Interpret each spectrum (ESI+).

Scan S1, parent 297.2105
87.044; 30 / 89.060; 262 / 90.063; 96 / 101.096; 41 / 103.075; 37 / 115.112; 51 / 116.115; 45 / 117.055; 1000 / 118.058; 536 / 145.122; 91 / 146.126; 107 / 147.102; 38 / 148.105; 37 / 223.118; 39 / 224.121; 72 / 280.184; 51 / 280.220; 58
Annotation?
Best ion formula, uncertain: C13H30NO6+. What was isolated is the M+1 isotope of that ion. Confidence 0.65. RT = 7.1 min

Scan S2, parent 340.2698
83.086; 89 <C6H11+> / 87.044; 79 <C4H7O2+> / 87.081; 56 <C5H11O+> / 89.060; 1000 <C4H9O2+> / 101.096; 372 <C6H13O+> / 103.076; 137 <C5H11O2+> / 117.055; 262 <C5H9O3+> / 117.091; 30 / 131.107; 98 <C7H15O2+> / 133.086; 63 / 145.123; 470 <C8H17O2+> / 147.102; 60 <C7H15O3+> / 159.102; 128 <C8H15O3+> / 159.138; 54 <C9H19O2+> / 189.149; 164 / 203.164; 73 / 223.118; 31 / 323.243; 153 <C16H35O6+>
Identity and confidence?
[M+NH4]+ of C16H34O6; a weak lead is 2-[2-[4-[2-(2-butoxyethoxy)ethoxy]butoxy]ethoxy]ethanol, CCCCOCCOCCOCCCCOCCOCCO or something close to it. Class: Organooxygen compounds. Confidence 0.51. RT = 7.1 min

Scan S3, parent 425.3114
97.065; 31 / 99.081; 86 <C6H11O+> / 101.096; 47 <C6H13O+> / 115.076; 164 <C6H11O2+> / 117.091; 1000 <C6H13O2+> / 157.122; 33 / 175.133; 268 <C9H19O3+> / 233.175; 77 <C12H25O4+>
Which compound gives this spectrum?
[M+H]+ of C21H44O8; best candidate, uncertain: PPG (7), CC(O)COC(C)COC(C)COC(C)COC(C)COC(C)COC(C)CO. Class: Organooxygen compounds. Confidence 0.57. RT = 7.1 min.
Candidates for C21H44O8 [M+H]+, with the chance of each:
- 57% PPG (7), CC(O)COC(C)COC(C)COC(C)COC(C)COC(C)COC(C)CO
- 7% CC(O)COCC(C)OCC(C)OCC(C)OCC(C)OCC(C)OCC(C)O
- 6% OCCCOCCCOCCCOCCCOCCCOCCCOCCCO
- 30% not listed

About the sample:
Source given for the study: environmental samples
MS platform: Q Exactive
Material: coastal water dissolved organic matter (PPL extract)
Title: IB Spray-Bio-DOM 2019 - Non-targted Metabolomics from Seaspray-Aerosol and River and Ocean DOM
